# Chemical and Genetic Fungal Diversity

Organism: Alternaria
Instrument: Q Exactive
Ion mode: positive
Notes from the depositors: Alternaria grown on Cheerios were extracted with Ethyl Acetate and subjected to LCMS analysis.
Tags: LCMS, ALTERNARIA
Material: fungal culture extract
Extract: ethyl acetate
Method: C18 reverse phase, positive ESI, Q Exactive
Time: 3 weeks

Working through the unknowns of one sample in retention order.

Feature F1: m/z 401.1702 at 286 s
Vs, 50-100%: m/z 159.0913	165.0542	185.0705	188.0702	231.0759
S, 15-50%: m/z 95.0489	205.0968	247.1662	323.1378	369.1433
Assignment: Best ion formula, uncertain: C21H25N2O6+. Estimated probability 0.60.
Annotated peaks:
95.0489 C6H7O+
159.0913 C10H11N2+
165.0542 C9H9O3+
185.0705 C11H9N2O+
188.0702 C11H10NO2+
205.0968 C11H13N2O2+ (C10H12O4 lost)
231.0759 C12H11N2O3+ (C9H14O3 lost)
323.1378 C19H19N2O3+ (C2H6O3 lost)
369.1433 C20H21N2O5+ (CH4O lost)

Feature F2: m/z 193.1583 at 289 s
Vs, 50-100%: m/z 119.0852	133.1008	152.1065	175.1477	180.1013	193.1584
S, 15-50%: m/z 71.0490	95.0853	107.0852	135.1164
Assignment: The ion is C13H21O+. Estimated probability 1.00.
Annotated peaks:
71.0490 C4H7O+ (C9H14 lost)
95.0853 C7H11+ (C6H10O lost)
107.0852 C8H11+ (C5H10O lost)
119.0852 C9H11+ (C4H10O lost)
133.1008 C10H13+ (C3H8O lost)
135.1164 C10H15+ (C3H6O lost)
175.1477 C13H19+ (H2O lost)
193.1584 C13H21O+ (precursor)

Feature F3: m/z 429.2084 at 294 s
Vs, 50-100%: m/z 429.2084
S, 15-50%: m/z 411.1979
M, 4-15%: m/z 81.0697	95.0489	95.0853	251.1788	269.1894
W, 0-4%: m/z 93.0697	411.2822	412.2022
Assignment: Neutral losses: H2O to 411.1979. Candidate ion formulas, none certain: C25H33O4S+ 0.66; C20H30N4NaO5+ 0.11. If C25H33O4S+: fragment formulas: 411.1979 C25H31O3S+, 269.1894 C19H25O+, 251.1788 C19H23+, 95.0853 C7H11+, 95.0489 C6H7O+, 93.0697 C7H9+, 81.0697 C6H9+.
